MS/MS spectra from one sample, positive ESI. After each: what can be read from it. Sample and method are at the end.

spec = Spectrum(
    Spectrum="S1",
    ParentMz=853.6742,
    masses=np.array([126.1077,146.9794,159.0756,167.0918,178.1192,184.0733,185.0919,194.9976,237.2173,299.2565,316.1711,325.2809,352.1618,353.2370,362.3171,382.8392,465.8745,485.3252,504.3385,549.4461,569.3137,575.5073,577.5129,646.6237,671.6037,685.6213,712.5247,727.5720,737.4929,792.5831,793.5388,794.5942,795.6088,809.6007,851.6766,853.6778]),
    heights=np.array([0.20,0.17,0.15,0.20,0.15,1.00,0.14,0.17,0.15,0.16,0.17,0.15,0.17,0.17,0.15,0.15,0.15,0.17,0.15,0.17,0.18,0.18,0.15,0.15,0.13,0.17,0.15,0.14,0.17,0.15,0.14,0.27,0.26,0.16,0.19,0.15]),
    ann=["","","C6H11N2O3+","","","C5H15NO4P+","","","","C18H35O3+","C22H22NO+","","","","","","","","","","","","","","","","C40H75NO7P+ loss of C9H19N","","","","","","","","","C49H94N2O7P+ precursor"]
)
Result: Best ion formula, uncertain: C49H94N2O7P+. Retention time: 8.8 min.

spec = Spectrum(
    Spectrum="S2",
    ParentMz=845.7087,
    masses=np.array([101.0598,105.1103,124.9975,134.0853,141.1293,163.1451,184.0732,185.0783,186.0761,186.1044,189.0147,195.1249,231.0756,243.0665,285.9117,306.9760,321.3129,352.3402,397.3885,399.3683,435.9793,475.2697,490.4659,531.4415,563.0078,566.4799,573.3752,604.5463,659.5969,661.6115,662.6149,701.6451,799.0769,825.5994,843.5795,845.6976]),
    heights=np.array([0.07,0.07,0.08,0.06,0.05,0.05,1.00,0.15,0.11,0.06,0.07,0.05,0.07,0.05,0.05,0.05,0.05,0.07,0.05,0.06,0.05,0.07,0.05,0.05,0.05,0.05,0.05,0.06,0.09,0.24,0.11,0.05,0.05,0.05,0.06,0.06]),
    ann=["C5H9O2+","","C4HN2O3+","","","","C5H15NO4P+","","","","","","","","","","C22H41O+","","","","","","","","","","","","","","","","","","","C48H98N2O7P+ precursor"]
)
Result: Probably PC O-40:2, C48H94NO7P, as [M+NH4]+. Retention time: 9.3 min.

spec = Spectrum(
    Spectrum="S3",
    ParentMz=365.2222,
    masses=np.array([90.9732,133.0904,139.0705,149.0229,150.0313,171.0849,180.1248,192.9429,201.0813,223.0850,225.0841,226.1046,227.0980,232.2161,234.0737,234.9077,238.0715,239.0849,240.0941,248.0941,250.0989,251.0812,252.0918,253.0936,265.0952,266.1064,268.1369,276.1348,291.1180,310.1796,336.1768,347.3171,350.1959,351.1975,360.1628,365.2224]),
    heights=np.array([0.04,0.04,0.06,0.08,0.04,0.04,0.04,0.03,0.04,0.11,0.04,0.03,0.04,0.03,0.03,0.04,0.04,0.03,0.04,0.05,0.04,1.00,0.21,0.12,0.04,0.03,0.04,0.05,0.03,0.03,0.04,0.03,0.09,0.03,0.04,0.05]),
    ann=["","","","","","","","","","C14H11N2O+ loss of C9H18O","","","","","","","","","","","","C15H11N2O2+ loss of C8H18","","","","","","","","","","","","","","C23H29N2O2+ precursor"]
)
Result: Likely formula C23H28N2O2 ([M+H]+, ion C23H29N2O2+). This scan alone may not settle the call. Retention time: 9.1 min.
Candidates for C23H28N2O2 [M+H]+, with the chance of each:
  CCCCCNc1ccc(NCCCC)c2c1C(=O)c1ccccc1C2=O (in silico) (0.04)
  CCCCNc1ccc(N(C)CCCC)c2c1C(=O)c1ccccc1C2=O (in silico) (0.04)
  1-(butylamino)-4-(3-methylbutylamino)anthracene-9,10-dione, CCCCNc1ccc(NCCC(C)C)c2c1C(=O)c1ccccc1C2=O (0.03)
  not listed (0.89)

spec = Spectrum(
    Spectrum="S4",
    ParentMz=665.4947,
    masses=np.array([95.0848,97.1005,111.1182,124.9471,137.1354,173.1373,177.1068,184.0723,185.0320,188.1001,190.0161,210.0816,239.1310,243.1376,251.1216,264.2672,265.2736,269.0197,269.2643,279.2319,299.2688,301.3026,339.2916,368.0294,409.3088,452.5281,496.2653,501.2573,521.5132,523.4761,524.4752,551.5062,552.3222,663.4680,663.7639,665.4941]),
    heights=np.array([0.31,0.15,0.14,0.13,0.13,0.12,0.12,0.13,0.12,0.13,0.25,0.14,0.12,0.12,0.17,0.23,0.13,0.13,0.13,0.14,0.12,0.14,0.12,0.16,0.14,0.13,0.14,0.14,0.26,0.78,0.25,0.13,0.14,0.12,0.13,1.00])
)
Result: Best ion formula, uncertain: C35H71NO8P+. The selected precursor is its M+1 isotope peak. Retention time: 9.5 min.

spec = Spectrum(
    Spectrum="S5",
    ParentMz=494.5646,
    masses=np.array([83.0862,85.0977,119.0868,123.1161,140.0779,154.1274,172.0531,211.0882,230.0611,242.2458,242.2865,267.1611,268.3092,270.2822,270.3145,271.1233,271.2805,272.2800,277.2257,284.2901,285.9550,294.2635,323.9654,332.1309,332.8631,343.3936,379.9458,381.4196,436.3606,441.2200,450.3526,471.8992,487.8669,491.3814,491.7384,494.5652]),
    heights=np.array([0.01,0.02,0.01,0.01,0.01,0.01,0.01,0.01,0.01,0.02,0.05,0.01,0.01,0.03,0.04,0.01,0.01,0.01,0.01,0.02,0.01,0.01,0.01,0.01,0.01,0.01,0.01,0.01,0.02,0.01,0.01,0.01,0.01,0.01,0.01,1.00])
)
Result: Best ion formula, uncertain: C34H72N+. Retention time: 9.4 min.

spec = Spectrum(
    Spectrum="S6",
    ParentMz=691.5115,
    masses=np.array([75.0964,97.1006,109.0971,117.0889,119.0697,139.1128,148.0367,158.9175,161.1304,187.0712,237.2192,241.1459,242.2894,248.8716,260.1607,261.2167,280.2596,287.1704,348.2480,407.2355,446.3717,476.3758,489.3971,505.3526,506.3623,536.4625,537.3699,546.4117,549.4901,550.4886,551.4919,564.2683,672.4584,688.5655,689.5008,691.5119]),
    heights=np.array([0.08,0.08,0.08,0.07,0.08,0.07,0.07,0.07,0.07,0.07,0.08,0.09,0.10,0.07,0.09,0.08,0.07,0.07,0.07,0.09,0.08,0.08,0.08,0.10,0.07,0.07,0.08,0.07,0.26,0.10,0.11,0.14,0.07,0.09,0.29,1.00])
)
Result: Best ion formula, uncertain: C39H72NaO8+. The call may need more than this one scan. Retention time: 9.6 min.

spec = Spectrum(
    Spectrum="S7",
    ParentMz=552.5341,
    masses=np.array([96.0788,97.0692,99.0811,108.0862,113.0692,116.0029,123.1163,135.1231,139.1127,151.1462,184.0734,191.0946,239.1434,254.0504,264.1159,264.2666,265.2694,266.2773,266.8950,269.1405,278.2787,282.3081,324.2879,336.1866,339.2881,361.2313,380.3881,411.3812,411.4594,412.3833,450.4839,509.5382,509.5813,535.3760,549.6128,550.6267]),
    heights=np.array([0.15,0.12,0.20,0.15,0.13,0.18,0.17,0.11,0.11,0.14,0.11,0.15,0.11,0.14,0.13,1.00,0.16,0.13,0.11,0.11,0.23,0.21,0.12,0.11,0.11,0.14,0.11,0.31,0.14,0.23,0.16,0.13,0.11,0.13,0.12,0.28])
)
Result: Tentatively the lipid Cer 35:1;O2 (C35H69NO3, [M+H]+). Retention time: 9.3 min.

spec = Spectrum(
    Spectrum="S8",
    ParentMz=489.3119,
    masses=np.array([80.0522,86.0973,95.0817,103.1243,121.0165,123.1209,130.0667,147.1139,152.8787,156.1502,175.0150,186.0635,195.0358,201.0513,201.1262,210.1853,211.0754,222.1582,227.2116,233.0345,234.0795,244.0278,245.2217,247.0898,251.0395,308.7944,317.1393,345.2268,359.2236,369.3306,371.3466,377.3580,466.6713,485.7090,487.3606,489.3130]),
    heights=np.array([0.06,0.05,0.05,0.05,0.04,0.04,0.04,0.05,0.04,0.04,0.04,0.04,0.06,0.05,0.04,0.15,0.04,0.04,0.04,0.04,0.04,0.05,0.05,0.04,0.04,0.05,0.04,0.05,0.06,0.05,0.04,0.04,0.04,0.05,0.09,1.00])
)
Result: Fragments with one fitting formula: 86.0973 C5H12N+. Possible markers: 86.0973 (leucine or isoleucine immonium). No confident formula. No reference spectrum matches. Retention time: 8.9 min.

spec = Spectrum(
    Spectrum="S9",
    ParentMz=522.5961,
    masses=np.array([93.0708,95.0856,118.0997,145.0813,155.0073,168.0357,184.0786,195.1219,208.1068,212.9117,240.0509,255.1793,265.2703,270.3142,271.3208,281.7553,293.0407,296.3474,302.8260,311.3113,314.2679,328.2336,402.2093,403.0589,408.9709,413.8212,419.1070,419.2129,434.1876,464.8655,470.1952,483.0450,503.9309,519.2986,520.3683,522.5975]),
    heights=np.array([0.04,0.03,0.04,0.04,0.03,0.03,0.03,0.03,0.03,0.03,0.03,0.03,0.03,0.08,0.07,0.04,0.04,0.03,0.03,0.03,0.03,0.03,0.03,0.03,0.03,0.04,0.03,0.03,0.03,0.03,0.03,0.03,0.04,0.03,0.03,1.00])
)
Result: Best ion formula, uncertain: C36H76N+. Retention time: 9.1 min.

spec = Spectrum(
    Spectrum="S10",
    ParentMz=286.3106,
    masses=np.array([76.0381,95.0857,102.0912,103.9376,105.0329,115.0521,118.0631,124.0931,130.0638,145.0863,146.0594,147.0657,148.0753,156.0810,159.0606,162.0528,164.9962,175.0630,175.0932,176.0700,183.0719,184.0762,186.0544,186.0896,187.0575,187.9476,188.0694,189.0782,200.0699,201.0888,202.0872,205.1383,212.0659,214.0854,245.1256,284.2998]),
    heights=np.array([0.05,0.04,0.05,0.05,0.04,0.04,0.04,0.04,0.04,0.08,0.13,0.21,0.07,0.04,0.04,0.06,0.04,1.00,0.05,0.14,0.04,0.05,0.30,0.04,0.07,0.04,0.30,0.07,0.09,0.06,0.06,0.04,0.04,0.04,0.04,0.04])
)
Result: Best ion formula, uncertain: C18H40NO+. This scan alone may not settle the call. Much of the strong signal is not assigned to this ion. Retention time: 9.2 min.

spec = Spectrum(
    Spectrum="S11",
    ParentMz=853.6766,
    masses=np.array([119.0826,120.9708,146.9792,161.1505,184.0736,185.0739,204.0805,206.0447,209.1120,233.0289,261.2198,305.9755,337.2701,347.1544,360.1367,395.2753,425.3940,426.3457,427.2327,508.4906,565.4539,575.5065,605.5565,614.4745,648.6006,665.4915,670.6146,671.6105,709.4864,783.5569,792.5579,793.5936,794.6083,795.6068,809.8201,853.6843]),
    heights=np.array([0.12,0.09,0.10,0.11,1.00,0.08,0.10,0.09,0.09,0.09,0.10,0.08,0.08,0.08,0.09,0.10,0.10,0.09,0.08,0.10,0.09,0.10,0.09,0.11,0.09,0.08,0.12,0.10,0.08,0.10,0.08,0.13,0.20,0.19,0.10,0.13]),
    ann=["","","","","","","C15H10N+","C10H8NO4+","","","C18H29O+","","","","","","C27H53O3+","","","","","","","","C38H83NO4P+","C39H70O6P+ loss of C10H24N2O","C44H80NO3+ loss of C5H14NO4P","","","","","","C46H85NO7P+ loss of C3H9N","","","C49H94N2O7P+ precursor"]
)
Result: Best ion formula, uncertain: C49H94N2O7P+. Retention time: 9.5 min.

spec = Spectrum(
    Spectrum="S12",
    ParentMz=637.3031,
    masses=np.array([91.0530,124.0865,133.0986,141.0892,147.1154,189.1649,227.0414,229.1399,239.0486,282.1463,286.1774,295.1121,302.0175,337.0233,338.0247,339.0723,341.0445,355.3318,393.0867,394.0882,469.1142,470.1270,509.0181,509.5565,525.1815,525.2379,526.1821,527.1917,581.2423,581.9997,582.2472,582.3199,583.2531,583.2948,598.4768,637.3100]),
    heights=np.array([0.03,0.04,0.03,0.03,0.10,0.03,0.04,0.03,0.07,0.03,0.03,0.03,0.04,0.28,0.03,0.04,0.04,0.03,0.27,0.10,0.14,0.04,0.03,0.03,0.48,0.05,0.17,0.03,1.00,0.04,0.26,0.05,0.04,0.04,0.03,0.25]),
    ann=["","","","","C11H15+","","","","","","","","","","","","","","C15H23O8P2+","","C21H27O8P2+ loss of C12H24","","","","C25H35O8P2+ loss of C8H16","","","","C29H43O8P2+ loss of C4H8","","","","","","","C33H51O8P2+ precursor"]
)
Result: Best ion formula, uncertain: C33H51O8P2+. Retention time: 8.6 min.
Candidates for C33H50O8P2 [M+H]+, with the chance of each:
  CC(C)(C)c1ccc(OP2(=O)OCC3(CO2)COP(=O)(Oc2ccc(C(C)(C)C)cc2C(C)(C)C)OC3)c(C(C)(C)C)c1 (0.47)
  not listed (0.53)

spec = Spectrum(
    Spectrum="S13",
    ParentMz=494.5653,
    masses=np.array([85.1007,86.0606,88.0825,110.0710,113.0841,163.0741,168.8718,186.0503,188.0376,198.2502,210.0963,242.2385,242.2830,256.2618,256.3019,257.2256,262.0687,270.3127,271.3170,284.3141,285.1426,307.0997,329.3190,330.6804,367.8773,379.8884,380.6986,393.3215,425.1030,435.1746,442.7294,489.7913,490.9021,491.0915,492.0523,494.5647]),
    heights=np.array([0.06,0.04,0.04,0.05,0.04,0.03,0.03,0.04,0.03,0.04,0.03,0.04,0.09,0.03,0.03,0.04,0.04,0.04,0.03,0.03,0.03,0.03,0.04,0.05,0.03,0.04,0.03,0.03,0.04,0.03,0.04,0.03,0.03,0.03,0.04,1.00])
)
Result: Best ion formula, uncertain: C34H72N+. Retention time: 8.9 min.

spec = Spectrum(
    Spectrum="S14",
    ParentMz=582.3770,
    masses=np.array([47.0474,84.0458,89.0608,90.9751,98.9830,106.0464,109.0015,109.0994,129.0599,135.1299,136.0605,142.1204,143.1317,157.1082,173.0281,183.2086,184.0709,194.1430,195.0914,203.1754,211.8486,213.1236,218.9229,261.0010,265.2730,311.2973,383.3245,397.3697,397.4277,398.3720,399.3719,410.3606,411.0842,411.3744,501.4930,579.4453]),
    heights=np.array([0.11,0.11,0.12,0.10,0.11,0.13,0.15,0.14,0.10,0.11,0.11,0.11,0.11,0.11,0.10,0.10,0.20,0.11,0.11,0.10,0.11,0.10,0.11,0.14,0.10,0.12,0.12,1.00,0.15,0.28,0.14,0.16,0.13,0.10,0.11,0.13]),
    ann=["","","C4H9O2+","","H4O4P+","","","C8H13+","","","C4H10NO4+","","","","","C13H27+","","","","","","C8H22O4P+","","","","","","C25H49O3+ loss of C3H8NO6P","","","","C25H48NO3+ loss of C3H9O6P","","","",""]
)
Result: Tentatively the lipid PS O-22:0 (C28H56NO9P, [M+H]+). Retention time: 8.8 min.

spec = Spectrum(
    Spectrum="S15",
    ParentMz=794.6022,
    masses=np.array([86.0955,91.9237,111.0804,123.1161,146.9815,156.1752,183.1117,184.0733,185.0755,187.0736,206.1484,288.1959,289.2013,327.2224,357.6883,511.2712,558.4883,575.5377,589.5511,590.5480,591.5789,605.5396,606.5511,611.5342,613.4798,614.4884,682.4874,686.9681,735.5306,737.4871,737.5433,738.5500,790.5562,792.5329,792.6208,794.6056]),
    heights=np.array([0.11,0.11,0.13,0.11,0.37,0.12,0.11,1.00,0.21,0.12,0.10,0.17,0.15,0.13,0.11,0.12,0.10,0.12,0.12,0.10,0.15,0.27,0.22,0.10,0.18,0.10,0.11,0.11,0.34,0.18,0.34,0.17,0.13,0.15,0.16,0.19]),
    ann=["C5H12N+","","C7H11O+","C9H15+","","C10H22N+","","C5H15NO4P+","","","","C18H26NO2+","","","","","C36H64NO3+","C38H71O3+","C39H73O3+","C38H72NO3+","","","C35H77NO4P+ loss of C11H8O3","","","C35H69NO5P+ loss of C11H16O2","","","C43H76O7P+ loss of C3H9N","","C43H78O7P+ loss of C3H7N","","","","","C46H85NO7P+ precursor"]
)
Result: Tentatively the lipid PC O-38:4;O (C46H86NO8P, [M+H-H2O]+). Retention time: 9.1 min.

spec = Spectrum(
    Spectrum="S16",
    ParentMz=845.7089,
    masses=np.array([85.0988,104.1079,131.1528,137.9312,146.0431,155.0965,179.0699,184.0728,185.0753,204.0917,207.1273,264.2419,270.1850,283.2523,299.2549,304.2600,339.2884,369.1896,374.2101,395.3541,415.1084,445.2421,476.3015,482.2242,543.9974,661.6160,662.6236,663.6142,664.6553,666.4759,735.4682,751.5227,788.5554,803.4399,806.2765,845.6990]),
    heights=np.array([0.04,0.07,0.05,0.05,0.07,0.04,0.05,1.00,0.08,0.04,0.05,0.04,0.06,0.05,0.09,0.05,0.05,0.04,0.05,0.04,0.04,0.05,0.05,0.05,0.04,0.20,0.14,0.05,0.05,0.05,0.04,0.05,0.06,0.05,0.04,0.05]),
    ann=["","C5H14NO+","C7H19N2+","","C5H8NO4+","","C10H11O3+","C5H15NO4P+","","","","","C18H24NO+","","C18H35O3+","","","","","","","","","","","","","","","","","","","","","C48H98N2O7P+ precursor"]
)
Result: Probably PC O-40:2, C48H94NO7P, as [M+NH4]+. Retention time: 8.5 min.

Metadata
Organism listed for the study: Homo sapiens
MS platform: maXis
Preparation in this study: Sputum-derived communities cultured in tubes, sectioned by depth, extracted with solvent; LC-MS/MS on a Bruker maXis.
Material: sputum culture section
Treatment: untreated
Project: 3D WinCF Tubes
